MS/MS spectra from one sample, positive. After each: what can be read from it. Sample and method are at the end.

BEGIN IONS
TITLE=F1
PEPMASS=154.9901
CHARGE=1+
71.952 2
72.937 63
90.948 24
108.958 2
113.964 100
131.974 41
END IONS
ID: Reads as inorganic or metal-containing ion. Confidence 0.80. Retention time: 113 s.

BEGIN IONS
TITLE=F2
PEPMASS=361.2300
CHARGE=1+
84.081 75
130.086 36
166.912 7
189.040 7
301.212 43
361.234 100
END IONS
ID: Fragments with one fitting formula: 130.086 C6H12NO2+, 84.081 C5H10N+. Often a marker: 84.081 (lysine or pipecolate immonium); isomers are possible. Retention time: 103 s.

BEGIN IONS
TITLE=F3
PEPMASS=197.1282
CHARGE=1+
84.081 35 C5H10N+
94.094 3
98.060 3
130.087 5 C6H12NO2+ loss of C4H5N
134.096 100 C9H12N+ loss of CH5NO2
135.099 4
174.985 18
197.128 11 C10H17N2O2+ (precursor)
END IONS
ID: Likely alpha-Amino-1H-pyrrole-1-hexanoic acid, NC(CCCCn1cccc1)C(=O)O (C10H16N2O2, [M+H]+). Confidence 0.72. Retention time: 84 s.
Ranked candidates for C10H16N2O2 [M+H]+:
alpha-Amino-1H-pyrrole-1-hexanoic acid, NC(CCCCn1cccc1)C(=O)O 0.72
not listed 0.28

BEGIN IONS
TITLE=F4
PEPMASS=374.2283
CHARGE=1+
55.628 5
65.291 6
71.649 5
72.622 5
86.096 100 C5H12N+
134.461 6
139.264 6
184.566 6
199.180 29 C11H23N2O+
227.174 12 C12H23N2O2+
265.638 6
325.570 7
END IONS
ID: [M+H]+ of C17H31N3O6; a weak lead is Ile-Leu-Glu, CCC(C)C(N)C(=O)NC(CC(C)C)C(=O)NC(CCC(=O)O)C(=O)O or something close to it. Confidence 0.50. Retention time: 83 s.
Ranked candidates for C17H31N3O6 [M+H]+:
Ile-Ile-Glu, CCC(C)C(N)C(=O)NC(C(=O)NC(CCC(=O)O)C(=O)O)C(C)CC 0.06
Leu-Leu-Glu, CC(C)CC(N)C(=O)NC(CC(C)C)C(=O)NC(CCC(=O)O)C(=O)O 0.06
Ile-Leu-Glu, CCC(C)C(N)C(=O)NC(CC(C)C)C(=O)NC(CCC(=O)O)C(=O)O 0.05
not listed 0.83

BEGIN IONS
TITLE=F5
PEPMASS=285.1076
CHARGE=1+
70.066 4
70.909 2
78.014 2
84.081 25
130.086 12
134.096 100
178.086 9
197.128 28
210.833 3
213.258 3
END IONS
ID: Ranked ion formulas (unconfirmed): C12H17N2O6+ (82% of fragment height). Top candidate: [M+H]+ of C12H16N2O6. If C12H17N2O6+: fragments: 197.128 C10H17N2O2+, 178.086 C10H12NO2+, 134.096 C9H12N+, 130.086 C6H12NO2+, 84.081 C5H10N+. Retention time: 112 s.

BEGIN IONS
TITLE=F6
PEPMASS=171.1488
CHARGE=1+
72.045 74 C3H6NO+ loss of C6H13N
75.917 4
83.086 17 C6H11+ loss of C3H8N2O
86.933 4
89.071 92 C3H9N2O+ loss of C6H10
89.940 18
97.008 5
107.950 9
125.961 17
130.967 39
148.977 91
171.149 100 C9H19N2O+ (precursor)
END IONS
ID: Tentatively 3-Cyclohexyl-1,1-dimethylurea, CN(C)C(=O)NC1CCCCC1 (C9H18N2O, [M+H]+). Confidence 0.60. Retention time: 101 s.
Ranked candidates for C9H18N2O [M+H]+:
3-Cyclohexyl-1,1-dimethylurea, CN(C)C(=O)NC1CCCCC1 0.60
not listed 0.40

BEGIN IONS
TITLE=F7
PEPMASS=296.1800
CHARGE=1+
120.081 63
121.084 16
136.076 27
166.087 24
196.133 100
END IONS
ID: Fragments with one fitting formula: 136.076 C8H10NO+, 120.081 C8H10N+. Often a marker: 136.076 (tyrosine immonium), 120.081 (phenylalanine immonium); isomers are possible. Retention time: 87 s.

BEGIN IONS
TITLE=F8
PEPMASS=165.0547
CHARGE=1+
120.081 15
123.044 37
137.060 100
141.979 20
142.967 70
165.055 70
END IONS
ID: Mass differences fit CO to 137.060, C2H2O to 123.044. Fragments with one fitting formula: 123.044 C7H7O2+. Retention time: 71 s.

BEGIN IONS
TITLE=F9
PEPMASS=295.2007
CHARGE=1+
74.967 6
83.870 5
97.065 9 C6H9O+
107.049 10 C7H7O+
134.099 6
136.062 27
206.117 100 C12H16NO2+ loss of C4H11NO
222.050 6
252.044 9
278.174 32 C16H24NO3+ loss of NH3
279.074 6
295.201 44 C16H27N2O3+ (precursor)
END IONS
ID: Composition C16H27N2O3+; not identified further. This scan alone may not settle the call. Confidence 0.95. Retention time: 101 s.

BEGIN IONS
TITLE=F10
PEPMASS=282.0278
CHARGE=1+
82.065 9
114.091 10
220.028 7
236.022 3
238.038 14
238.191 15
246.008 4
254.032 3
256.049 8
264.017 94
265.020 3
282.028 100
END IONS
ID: Mass differences fit H2O to 264.017, CO2 to 238.038. Ranked ion formulas (unconfirmed): C8H12NO8S+ (67% of fragment height). Top candidate: [M+H]+ of C8H11NO8S. If C8H12NO8S+: main product ions: 264.017 C8H10NO7S+, 238.038 C7H12NO6S+, 220.028 C7H10NO5S+, 114.091 C6H12NO+, 82.065 C5H8N+. Retention time: 96 s.

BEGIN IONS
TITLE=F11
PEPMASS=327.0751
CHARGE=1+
52.053 3
70.065 15 C4H8N+
110.071 6 C5H8N3+
120.027 4
134.047 25 C7H6N2O+•
247.119 100 C12H15N4O2+ loss of SO3
265.122 4
267.961 5
END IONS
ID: Tentative composition C12H15N4O5S+. Confidence 0.68. Retention time: 83 s.

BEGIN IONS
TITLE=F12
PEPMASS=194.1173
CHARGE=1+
58.066 18 C3H8N+
107.049 5 C7H7O+ loss of C4H9NO
135.044 67 C8H7O2+ loss of C3H9N
194.117 100 C11H16NO2+ (precursor)
END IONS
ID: C11H16NO2+; most likely C11H16NO2 as [M]+. No structure assigned. Confidence 0.88. Retention time: 97 s.
Ranked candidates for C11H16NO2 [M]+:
(4-carboxyphenyl)methyl-trimethylazanium, C[N+](C)(C)Cc1ccc(C(=O)O)cc1 0.50
(3-carboxyphenyl)methyl-trimethylazanium, C[N+](C)(C)Cc1cccc(C(=O)O)c1 0.06
not listed 0.44

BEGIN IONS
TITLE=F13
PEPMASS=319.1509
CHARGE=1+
133.003 5
231.076 10 C12H11N2O3+ loss of C2H8N4
259.118 22 C13H15N4O2+ loss of CH4N2O
277.129 100 C13H17N4O3+ loss of CH2N2
278.132 6
282.951 6
302.125 44 C14H16N5O3+ loss of NH3
319.149 48 C14H19N6O3+ (precursor)
END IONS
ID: Tentative composition C14H19N6O3+. Confidence 0.77. Retention time: 112 s.

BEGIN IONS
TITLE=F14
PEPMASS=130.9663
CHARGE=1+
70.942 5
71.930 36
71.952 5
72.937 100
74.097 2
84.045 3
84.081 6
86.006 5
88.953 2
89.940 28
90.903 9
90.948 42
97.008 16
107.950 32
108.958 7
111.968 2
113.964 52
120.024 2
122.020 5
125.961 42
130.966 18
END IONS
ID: Reads as inorganic or metal-containing ion. Confidence 0.80. Retention time: 93 s.

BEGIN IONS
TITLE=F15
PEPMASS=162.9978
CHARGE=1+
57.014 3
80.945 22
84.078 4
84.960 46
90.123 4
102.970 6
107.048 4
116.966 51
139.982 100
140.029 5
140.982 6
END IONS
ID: Reads as inorganic or metal-containing ion. Confidence 0.80. Retention time: 79 s.

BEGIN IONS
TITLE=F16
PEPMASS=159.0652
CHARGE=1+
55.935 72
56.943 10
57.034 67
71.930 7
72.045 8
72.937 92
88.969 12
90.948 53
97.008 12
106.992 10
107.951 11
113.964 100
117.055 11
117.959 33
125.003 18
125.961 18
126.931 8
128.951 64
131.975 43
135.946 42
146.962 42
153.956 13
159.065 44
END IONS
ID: Tentative composition C7H11O4+. This scan alone may not settle the call. Some main peaks are unassigned, so the spectrum may be mixed. Retention time: 94 s.

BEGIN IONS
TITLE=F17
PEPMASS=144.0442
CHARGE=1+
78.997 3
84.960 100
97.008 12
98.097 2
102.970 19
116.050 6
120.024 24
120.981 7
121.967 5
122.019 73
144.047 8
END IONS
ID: Tentative composition C9H6NO+. This scan alone may not settle the call. Some main peaks are unassigned, so the spectrum may be mixed. Retention time: 94 s.

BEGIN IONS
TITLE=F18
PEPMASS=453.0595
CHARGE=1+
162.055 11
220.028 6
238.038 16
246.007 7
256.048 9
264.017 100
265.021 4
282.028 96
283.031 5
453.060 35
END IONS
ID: Ranked ion formulas (unconfirmed): C18H17N2O10S+ (98% of fragment height). Top candidate: [M+H]+ of C18H16N2O10S. If C18H17N2O10S+: fragments: 282.028 C8H12NO8S+, 264.017 C8H10NO7S+, 246.007 C8H8NO6S+, 220.028 C7H10NO5S+, 162.055 C9H8NO2+. Retention time: 98 s.

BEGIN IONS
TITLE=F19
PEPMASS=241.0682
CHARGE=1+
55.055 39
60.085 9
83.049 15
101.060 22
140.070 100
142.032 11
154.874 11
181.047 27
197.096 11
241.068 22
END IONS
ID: Tentative composition C9H14NaO6+. This scan alone may not settle the call. Retention time: 71 s.

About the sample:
Organism: Mus musculus
MS platform: Q Exactive
Material: stool
Method: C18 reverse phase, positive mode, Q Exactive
Time: post stress
Sleep: sleep deprivation
Treatment: BBS (control)
Extract: methanol-water (1:1)
Strain: C57BL/6N
Latitude and longitude as deposited: 42.06 N, 87.67 W
Study: ONR Primary - Stool
Tags: sleep, GNPS, ONR, Stool, Metabolomics
